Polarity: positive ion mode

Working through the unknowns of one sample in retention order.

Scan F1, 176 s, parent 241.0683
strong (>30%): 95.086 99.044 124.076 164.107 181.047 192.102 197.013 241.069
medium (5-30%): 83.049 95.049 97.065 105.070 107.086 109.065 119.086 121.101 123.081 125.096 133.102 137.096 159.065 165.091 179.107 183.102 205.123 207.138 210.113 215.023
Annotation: The ion is C9H14NaO6+. This scan alone may not settle the call. Much of the strong signal is not assigned to this ion.

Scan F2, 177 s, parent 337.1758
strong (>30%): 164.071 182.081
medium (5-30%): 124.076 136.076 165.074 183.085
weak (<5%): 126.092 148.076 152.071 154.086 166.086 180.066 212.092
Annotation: Likely formula C17H24N2O5 ([M+H]+, ion C17H25N2O5+). This scan alone may not settle the call. Confidence 0.76.

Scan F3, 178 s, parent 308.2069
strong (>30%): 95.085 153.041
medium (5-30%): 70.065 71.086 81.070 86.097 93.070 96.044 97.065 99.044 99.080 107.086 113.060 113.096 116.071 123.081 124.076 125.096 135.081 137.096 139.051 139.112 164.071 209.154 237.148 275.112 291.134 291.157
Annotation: Ion formula probably C14H30NO6+. This scan alone may not settle the call. Confidence 0.78.

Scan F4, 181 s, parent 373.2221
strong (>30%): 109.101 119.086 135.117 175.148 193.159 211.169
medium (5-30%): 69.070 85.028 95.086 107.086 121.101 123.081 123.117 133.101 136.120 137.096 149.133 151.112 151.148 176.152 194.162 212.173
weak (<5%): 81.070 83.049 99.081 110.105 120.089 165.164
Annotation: Likely formula C19H32O7 ([M+H]+, ion C19H33O7+). Class: Fatty Acyls. Confidence 0.98.
Candidates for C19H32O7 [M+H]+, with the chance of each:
CC1=CC(=O)CC(C)(C)C1CCC(C)OC1OC(CO)C(O)C(O)C1O 0.12
other 0.88

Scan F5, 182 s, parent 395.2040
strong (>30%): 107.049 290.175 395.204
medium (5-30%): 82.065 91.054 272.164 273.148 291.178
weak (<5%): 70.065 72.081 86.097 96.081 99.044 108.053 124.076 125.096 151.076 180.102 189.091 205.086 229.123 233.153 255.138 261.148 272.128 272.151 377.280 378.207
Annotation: The ion is C19H32NaO7+. This ion alone may not settle the call.

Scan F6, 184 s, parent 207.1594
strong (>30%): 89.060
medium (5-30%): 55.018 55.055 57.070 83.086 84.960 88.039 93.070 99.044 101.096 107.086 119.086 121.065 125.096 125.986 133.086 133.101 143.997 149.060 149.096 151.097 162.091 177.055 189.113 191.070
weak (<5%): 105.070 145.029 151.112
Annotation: Likely Triethylene glycol monobutyl ether, CCCCOCCOCCOCCO or a close isomer (C10H22O4, [M+H]+). Class: Organooxygen compounds. Confidence 0.78.
Candidates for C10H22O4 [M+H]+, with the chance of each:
Triethylene glycol monobutyl ether, CCCCOCCOCCOCCO 0.49
other 0.51

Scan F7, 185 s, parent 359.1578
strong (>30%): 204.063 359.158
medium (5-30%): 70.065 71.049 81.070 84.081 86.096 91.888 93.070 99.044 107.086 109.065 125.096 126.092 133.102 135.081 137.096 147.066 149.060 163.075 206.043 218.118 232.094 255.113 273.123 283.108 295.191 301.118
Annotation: Ion formula probably C17H24N2NaO5+. This scan alone may not settle the call. Confidence 0.79.

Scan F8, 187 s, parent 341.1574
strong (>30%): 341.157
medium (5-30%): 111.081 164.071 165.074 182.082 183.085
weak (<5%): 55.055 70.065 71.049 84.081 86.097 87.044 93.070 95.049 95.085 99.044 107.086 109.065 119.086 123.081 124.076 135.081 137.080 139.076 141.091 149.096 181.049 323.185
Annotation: By mass alone: 123.081 C8H11O+, 111.081 C7H11O+, 109.065 C7H9O+, 93.070 C7H9+, 86.097 C5H12N+. Often a marker: 86.097 (leucine or isoleucine immonium); isomers are possible.
